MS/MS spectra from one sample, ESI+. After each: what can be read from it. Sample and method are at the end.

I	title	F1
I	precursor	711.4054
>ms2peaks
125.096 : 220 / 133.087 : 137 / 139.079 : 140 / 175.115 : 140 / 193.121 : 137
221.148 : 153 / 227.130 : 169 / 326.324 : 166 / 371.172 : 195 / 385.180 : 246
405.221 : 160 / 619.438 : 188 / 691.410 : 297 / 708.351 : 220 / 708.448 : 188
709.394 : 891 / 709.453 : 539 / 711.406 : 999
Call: Tentative composition C39H60NaO10+. Another ion of the same compound would help confirm this. Elutes at 5.8 min.

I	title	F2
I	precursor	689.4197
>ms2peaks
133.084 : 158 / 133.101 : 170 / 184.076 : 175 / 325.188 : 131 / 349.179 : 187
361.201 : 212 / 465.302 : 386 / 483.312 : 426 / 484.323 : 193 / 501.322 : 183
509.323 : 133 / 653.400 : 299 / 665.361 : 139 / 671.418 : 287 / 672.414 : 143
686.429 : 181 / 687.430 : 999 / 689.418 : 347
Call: Precursor loses 2 H2O to 653.400. By mass alone: 133.101 C10H13+. Elutes at 5.8 min.

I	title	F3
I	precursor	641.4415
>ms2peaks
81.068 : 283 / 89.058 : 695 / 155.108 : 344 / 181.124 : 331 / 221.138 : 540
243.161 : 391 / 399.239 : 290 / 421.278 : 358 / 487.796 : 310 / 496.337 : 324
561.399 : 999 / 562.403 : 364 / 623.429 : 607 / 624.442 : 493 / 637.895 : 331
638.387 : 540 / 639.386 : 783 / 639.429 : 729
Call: Not annotated. Elutes at 5.8 min.

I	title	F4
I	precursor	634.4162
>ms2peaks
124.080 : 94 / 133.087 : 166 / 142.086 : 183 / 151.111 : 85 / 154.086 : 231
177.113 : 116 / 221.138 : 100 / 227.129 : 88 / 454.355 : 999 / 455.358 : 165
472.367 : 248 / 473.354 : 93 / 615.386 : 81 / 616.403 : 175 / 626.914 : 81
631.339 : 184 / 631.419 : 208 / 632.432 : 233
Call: Precursor loses C6H12O6 to 454.355. By mass alone: 133.087 C6H13O3+. Elutes at 5.8 min.

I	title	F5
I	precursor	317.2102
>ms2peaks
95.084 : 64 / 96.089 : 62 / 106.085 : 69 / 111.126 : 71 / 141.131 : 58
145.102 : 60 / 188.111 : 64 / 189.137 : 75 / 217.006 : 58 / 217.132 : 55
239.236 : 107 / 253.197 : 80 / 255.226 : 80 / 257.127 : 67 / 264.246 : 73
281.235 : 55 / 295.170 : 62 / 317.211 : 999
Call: Tentative composition C18H30NaO3+. A better scan would help confirm this. Elutes at 5.9 min.

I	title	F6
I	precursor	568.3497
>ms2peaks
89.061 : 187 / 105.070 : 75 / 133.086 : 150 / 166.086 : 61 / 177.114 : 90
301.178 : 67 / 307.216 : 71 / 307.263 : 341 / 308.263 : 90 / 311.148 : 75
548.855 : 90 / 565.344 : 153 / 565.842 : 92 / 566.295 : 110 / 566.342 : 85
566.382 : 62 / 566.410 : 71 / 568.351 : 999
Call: By mass alone: 133.086 C6H13O3+, 105.070 C8H9+. Elutes at 5.9 min.

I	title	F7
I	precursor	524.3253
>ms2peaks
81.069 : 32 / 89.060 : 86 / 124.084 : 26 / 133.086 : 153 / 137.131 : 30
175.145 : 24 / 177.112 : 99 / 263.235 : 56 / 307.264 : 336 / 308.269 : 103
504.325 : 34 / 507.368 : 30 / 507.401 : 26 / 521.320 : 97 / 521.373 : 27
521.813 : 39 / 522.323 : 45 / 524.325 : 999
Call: By mass alone: 133.086 C6H13O3+, 89.060 C4H9O2+. Elutes at 5.9 min.

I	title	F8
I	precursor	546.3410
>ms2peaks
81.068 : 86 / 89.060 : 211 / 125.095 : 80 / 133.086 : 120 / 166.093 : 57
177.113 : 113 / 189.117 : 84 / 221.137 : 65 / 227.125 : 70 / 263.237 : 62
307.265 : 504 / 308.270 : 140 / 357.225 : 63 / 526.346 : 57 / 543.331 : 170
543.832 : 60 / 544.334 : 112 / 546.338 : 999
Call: By mass alone: 89.060 C4H9O2+. Elutes at 5.9 min.

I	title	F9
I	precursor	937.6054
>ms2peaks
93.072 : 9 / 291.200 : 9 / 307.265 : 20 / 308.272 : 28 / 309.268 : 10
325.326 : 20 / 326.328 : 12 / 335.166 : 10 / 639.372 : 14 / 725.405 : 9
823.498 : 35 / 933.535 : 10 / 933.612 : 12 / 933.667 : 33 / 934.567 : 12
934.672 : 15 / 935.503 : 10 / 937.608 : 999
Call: Unassigned. Elutes at 5.9 min.

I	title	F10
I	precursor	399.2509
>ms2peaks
83.087 : 90 / 101.096 : 183 C6H13O+ / 143.011 : 116 C2H8O5P+ / 151.112 : 88 C10H15O+ / 199.074 : 833 C6H16O5P+
216.998 : 65 / 243.105 : 92 / 258.993 : 107 / 282.280 : 999 / 283.285 : 155
299.130 : 120 / 299.163 : 823 C12H28O6P+ / 299.198 : 106 C13H32O5P+ / 300.164 : 129 / 381.277 : 72
397.228 : 76 / 397.363 : 79 / 399.250 : 765 C18H40O7P+ precursor
Call: Tentative composition C18H40O7P+. Likely class: Organic phosphoric acids and derivatives. Elutes at 5.9 min.

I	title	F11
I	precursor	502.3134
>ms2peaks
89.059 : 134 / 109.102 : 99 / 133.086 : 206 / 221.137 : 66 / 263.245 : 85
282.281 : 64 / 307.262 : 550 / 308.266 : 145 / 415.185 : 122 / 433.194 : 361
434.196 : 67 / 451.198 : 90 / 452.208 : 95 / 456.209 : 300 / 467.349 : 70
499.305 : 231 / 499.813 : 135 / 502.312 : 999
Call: By mass alone: 133.086 C6H13O3+, 109.102 C8H13+. Elutes at 5.9 min.

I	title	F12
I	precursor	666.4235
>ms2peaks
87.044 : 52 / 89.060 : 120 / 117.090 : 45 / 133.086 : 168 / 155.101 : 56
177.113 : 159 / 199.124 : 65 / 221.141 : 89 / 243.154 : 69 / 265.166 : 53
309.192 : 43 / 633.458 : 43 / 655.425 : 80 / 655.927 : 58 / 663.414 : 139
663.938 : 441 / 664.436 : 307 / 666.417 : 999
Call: By mass alone: 89.060 C4H9O2+, 87.044 C4H7O2+. Elutes at 6.0 min.

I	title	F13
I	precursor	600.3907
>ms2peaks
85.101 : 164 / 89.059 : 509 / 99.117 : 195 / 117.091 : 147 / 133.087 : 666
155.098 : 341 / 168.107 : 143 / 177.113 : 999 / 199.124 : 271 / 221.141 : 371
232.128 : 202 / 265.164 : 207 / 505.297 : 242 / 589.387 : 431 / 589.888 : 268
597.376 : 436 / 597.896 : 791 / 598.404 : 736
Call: By mass alone: 133.087 C6H13O3+, 99.117 C7H15+, 89.059 C4H9O2+, 85.101 C6H13+. Elutes at 6.0 min.

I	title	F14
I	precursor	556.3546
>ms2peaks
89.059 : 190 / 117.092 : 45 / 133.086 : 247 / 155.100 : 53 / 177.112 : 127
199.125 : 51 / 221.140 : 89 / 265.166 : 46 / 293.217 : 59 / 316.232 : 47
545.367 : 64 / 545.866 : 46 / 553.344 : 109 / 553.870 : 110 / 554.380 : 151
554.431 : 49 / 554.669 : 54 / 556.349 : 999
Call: By mass alone: 133.086 C6H13O3+, 117.092 C6H13O2+. Elutes at 6.0 min.

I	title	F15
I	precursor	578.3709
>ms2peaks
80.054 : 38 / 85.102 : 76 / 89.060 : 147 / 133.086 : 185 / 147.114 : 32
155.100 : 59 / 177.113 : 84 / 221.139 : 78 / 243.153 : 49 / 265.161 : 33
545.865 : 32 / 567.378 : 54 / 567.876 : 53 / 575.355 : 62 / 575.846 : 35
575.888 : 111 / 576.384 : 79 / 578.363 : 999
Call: By mass alone: 89.060 C4H9O2+, 85.102 C6H13+. Elutes at 6.0 min.
